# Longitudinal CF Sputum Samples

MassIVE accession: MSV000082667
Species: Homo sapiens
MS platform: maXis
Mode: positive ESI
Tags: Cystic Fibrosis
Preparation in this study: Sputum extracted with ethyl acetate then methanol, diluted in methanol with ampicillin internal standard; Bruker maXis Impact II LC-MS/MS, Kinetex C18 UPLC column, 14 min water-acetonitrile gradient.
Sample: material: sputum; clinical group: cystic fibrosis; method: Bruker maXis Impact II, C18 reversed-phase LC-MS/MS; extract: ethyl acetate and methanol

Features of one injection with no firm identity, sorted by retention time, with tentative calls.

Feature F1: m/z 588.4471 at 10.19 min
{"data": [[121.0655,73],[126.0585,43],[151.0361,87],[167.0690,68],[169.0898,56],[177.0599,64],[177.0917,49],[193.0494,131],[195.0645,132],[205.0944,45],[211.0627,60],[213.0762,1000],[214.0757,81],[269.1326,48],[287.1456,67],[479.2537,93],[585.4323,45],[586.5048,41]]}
Ion C32H62NO8+, likely [M+NH4]+ of C32H58O8; structure open. This scan alone may not settle the call. (p = 0.82).
Peak assignments: 287.1456: C14H23O6+ | 213.0762: C10H13O5+ | 195.0645: C10H11O4+ | 193.0494: C10H9O4+ | 177.0917: C11H13O2+ | 167.0690: C9H11O3+ | 121.0655: C8H9O+
Possible structures for C32H58O8 [M+NH4]+ (probability): tris(2-ethylhexyl) 2-acetyloxypropane-1,2,3-tricarboxylate, CCCCC(CC)COC(=O)CC(CC(=O)OCC(CC)CCCC)(OC(C)=O)C(=O)OCC(CC)CCCC, p=0.22 | something else, p=0.78

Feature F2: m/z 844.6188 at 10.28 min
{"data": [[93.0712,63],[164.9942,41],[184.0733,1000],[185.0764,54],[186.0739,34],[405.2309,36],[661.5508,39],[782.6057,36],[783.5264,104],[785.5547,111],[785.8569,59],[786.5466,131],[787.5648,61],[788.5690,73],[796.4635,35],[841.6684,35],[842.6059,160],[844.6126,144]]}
Tentative composition C48H88NNaO7P+. (p = 0.52).
Peak assignments: 844.6126: C48H88NNaO7P+ (precursor) | 787.5648: C45H81NaO7P+ loss of C3H7N

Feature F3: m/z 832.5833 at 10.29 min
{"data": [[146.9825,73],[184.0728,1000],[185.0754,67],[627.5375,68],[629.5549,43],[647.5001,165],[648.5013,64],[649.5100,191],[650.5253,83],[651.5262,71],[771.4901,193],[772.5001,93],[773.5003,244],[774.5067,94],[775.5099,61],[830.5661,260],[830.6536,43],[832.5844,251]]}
Ion C48H83NO8P+, likely [M+H]+ of C48H82NO8P; structure open. Likely class: Glycerophospholipids. This scan alone may not settle the call. (p = 0.87).
Peak assignments: 832.5844: C48H83NO8P+ (precursor) | 627.5375: C41H71O4+ | 146.9825: C4H4O4P+

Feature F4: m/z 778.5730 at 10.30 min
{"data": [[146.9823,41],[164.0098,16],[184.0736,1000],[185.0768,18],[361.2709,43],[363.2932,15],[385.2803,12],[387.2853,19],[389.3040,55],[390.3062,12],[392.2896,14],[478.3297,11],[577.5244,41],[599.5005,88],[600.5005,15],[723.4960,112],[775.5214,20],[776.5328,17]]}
Ion C45H81NO7P+, likely [M+H]+ of C45H80NO7P; structure open. (p = 0.75).
Peak assignments: 599.5005: C39H67O4+ loss of C6H14NO3P | 389.3040: C25H41O3+ | 361.2709: C23H37O3+ | 146.9823: C4H4O4P+

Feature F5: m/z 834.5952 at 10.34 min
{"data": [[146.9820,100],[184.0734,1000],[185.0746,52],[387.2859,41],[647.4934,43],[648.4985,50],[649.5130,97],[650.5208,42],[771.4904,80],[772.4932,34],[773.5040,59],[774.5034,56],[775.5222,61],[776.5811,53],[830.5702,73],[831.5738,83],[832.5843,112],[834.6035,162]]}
Likely the lipid PC 40:6 (C48H84NO8P, [M+H]+). (p = 0.76).
Peak assignments: 834.6035: C48H85NO8P+ (precursor) | 775.5222: C45H76O8P+ loss of C3H9N | 650.5208: C39H73NO4P+ loss of C9H12O4 | 648.4985: C35H71NO7P+ loss of C13H14O | 647.4934: C36H72O7P+ loss of C12H13NO | 387.2859: C25H39O3+

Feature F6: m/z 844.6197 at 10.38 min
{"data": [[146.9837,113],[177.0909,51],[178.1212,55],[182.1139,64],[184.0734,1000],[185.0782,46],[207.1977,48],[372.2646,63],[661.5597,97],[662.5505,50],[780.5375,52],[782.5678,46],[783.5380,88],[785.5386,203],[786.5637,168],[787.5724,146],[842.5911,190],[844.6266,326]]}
A weak lead: PC O-42:8, C50H86NO7P, [M+H]+. This scan alone may not settle the call. (p = 0.69).
Peak assignments: 844.6266: C50H87NO7P+ (precursor) | 785.5386: C47H78O7P+ loss of C3H9N | 178.1212: C11H16NO+ | 177.0909: C11H13O2+ | 146.9837: C4H4O4P+

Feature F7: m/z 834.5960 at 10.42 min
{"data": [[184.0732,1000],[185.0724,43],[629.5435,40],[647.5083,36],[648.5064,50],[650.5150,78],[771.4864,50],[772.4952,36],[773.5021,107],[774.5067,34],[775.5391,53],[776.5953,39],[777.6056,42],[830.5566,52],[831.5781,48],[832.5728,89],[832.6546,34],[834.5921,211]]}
Ion C48H85NO8P+, likely [M+H]+ of C48H84NO8P; structure open. Likely class: Glycerophospholipids. (p = 0.96).
Peak assignments: 834.5921: C48H85NO8P+ (precursor) | 648.5064: C39H71NO4P+ loss of C9H14O4

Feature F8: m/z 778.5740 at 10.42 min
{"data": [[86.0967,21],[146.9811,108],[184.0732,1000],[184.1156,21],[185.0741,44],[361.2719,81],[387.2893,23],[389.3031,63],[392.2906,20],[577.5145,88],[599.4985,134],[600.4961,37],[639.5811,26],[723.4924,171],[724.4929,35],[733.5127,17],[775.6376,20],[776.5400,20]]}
Ion C45H81NO7P+, likely [M+H]+ of C45H80NO7P; structure open. (p = 0.74).
Peak assignments: 389.3031: C25H41O3+ | 361.2719: C23H37O3+

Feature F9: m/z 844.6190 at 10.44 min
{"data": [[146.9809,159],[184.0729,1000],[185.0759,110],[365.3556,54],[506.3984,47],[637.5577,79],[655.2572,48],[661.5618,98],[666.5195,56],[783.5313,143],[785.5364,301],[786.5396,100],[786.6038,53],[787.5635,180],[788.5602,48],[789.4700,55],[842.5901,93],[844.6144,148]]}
Tentative composition C48H88NNaO7P+. (p = 0.52).
Peak assignments: 844.6144: C48H88NNaO7P+ (precursor) | 788.5602: C44H80NNaO7P+ loss of C4H8 | 787.5635: C45H81NaO7P+ loss of C3H7N | 785.5364: C45H79NaO7P+ loss of C3H9N | 637.5577: C43H73O3+ | 146.9809: C2H5NaO4P+

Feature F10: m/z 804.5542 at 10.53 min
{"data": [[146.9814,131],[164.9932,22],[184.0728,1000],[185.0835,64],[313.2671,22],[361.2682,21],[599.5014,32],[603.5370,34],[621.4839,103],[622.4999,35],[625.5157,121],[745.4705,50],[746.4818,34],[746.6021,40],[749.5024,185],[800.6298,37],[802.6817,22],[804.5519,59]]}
Likely the lipid PC 38:7 (C46H78NO8P, [M+H]+). (p = 0.86).
Peak assignments: 804.5519: C46H79NO8P+ (precursor) | 749.5024: C43H74O8P+ loss of C3H5N

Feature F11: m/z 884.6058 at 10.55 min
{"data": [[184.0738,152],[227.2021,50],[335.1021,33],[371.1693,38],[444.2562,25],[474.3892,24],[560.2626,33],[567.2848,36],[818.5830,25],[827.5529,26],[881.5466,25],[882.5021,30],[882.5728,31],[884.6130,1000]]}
Tentative composition C52H87NO8P+. This scan alone may not settle the call.

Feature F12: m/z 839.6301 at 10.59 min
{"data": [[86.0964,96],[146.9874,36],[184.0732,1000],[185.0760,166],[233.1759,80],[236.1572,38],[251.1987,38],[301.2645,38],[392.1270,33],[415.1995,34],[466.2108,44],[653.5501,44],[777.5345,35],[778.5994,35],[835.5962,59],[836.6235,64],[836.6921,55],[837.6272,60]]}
Tentative composition C47H88N2O8P+. (p = 0.58).
Peak assignments: 86.0964: C5H12N+

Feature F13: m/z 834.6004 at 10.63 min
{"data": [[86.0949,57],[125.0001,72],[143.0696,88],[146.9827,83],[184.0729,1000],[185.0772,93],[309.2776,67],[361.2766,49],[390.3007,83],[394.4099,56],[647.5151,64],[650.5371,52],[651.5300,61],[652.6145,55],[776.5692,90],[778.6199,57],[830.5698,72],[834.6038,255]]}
Ion C48H85NO8P+, likely [M+H]+ of C48H84NO8P; structure open. (p = 0.97).
Peak assignments: 834.6038: C48H85NO8P+ (precursor) | 647.5151: C40H72O4P+ loss of C8H13NO4 | 390.3007: C24H40NO3+ | 309.2776: C20H37O2+ | 146.9827: C4H4O4P+ | 143.0696: C7H11O3+ | 125.0001: C2H6O4P+ | 86.0949: C5H12N+

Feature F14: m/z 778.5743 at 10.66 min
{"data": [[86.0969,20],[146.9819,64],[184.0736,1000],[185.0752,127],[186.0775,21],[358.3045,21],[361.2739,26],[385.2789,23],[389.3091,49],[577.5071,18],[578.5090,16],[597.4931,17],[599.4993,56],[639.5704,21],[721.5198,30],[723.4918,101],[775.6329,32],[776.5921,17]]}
Ion C45H81NO7P+, likely [M+H]+ of C45H80NO7P; structure open. (p = 0.74).
Peak assignments: 599.4993: C39H67O4+ loss of C6H14NO3P

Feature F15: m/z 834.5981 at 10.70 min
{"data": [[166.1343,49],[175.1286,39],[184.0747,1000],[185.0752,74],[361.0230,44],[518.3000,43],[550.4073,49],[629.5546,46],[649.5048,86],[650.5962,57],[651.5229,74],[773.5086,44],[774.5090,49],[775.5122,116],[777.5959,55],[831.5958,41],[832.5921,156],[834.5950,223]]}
Ion C48H85NO8P+, likely [M+H]+ of C48H84NO8P; structure open. Likely class: Glycerophospholipids. (p = 0.83).
Peak assignments: 518.3000: C29H45NO5P+

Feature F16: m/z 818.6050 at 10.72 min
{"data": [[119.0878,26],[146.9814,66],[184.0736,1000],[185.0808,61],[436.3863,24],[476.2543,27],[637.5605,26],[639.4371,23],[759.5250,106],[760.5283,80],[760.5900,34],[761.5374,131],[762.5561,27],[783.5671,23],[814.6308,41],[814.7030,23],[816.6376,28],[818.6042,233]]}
Likely the lipid PC O-40:7 (C48H84NO7P, [M+H]+). (p = 0.75).
Peak assignments: 818.6042: C48H85NO7P+ (precursor) | 760.5283: C44H75NO7P+ loss of C4H10 | 759.5250: C45H76O7P+ loss of C3H9N | 185.0808: C9H13O4+

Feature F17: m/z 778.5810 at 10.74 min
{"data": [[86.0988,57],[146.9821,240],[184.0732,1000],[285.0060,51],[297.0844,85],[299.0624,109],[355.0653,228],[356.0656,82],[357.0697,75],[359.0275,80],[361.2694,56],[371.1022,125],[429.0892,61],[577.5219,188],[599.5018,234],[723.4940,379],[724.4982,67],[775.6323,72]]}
Tentative composition C45H81NO7P+. This scan alone may not settle the call. (p = 0.74).
Peak assignments: 599.5018: C39H67O4+ loss of C6H14NO3P | 577.5219: C37H69O4+ | 361.2694: C23H37O3+

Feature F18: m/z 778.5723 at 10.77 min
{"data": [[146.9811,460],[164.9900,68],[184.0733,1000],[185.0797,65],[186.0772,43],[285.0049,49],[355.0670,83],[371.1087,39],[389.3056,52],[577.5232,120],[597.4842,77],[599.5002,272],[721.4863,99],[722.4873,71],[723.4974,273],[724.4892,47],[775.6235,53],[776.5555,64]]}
Tentative composition C45H81NO7P+. (p = 0.76).
Peak assignments: 599.5002: C39H67O4+ loss of C6H14NO3P | 389.3056: C25H41O3+ | 185.0797: C9H13O4+

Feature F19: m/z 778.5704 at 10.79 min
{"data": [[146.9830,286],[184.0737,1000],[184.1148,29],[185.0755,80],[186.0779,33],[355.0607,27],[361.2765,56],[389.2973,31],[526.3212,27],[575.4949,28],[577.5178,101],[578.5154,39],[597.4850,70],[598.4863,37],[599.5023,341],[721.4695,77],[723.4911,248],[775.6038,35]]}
Ion C45H81NO7P+, likely [M+H]+ of C45H80NO7P; structure open. (p = 0.72).
Peak assignments: 599.5023: C39H67O4+ loss of C6H14NO3P | 577.5178: C37H69O4+ | 146.9830: C4H4O4P+

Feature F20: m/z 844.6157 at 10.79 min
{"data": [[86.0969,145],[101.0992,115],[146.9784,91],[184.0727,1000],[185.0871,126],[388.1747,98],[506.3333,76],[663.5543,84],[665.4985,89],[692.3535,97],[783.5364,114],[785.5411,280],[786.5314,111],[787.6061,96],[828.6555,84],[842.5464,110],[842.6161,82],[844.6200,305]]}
A weak lead: PC O-42:8, C50H86NO7P, [M+H]+. This scan alone may not settle the call. (p = 0.61).
Peak assignments: 785.5411: C47H78O7P+ loss of C3H9N | 86.0969: C5H12N+

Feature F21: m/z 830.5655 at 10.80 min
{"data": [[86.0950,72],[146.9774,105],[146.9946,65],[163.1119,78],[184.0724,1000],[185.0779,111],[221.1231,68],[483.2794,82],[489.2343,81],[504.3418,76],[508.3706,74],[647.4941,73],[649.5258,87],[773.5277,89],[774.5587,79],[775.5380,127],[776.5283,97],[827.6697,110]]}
Tentative composition C48H81NO8P+. (p = 0.75).
Peak assignments: 776.5283: C48H75NO5P+ loss of 3 H2O | 163.1119: C11H15O+ | 86.0950: C5H12N+

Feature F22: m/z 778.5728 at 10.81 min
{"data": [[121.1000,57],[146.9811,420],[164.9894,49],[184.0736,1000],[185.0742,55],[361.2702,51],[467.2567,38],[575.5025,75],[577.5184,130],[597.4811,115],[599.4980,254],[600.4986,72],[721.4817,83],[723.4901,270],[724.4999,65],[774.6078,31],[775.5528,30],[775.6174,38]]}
Tentative composition C43H82NNaO7P+. Likely class: Glycerophospholipids. This scan alone may not settle the call. (p = 0.71).
Peak assignments: 146.9811: C2H5NaO4P+ | 121.1000: C9H13+

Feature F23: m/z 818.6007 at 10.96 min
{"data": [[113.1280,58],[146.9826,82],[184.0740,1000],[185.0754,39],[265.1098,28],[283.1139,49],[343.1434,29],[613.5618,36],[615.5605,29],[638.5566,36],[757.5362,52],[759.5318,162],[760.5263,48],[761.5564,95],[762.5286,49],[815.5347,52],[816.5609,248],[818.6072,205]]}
Tentative composition C48H85NO7P+. Likely class: Glycerophospholipids. (p = 0.60).
Peak assignments: 818.6072: C48H85NO7P+ (precursor) | 760.5263: C44H75NO7P+ loss of C4H10 | 759.5318: C45H76O7P+ loss of C3H9N | 146.9826: C4H4O4P+

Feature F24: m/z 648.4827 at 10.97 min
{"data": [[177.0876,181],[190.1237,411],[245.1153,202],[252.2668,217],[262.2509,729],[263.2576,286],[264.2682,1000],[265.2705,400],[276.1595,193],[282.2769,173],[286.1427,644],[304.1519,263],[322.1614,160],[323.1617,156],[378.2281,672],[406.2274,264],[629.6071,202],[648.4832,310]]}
Formula candidates: C38H66NO7+ 0.49.

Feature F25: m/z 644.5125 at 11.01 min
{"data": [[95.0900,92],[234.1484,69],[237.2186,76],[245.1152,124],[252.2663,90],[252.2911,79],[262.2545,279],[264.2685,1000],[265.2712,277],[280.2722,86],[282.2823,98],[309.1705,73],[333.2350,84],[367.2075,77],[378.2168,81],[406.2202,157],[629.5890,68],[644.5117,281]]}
A weak lead: HexCer 30:1;O2, C36H69NO8, [M+H]+. (p = 0.58).
Peak assignments: 644.5117: C36H70NO8+ (precursor) | 309.1705: C17H25O5+ | 264.2685: C18H34N+ | 262.2545: C18H32N+ | 252.2663: C17H34N+ | 245.1152: C15H17O3+ | 237.2186: C16H29O+ | 234.1484: C14H20NO2+
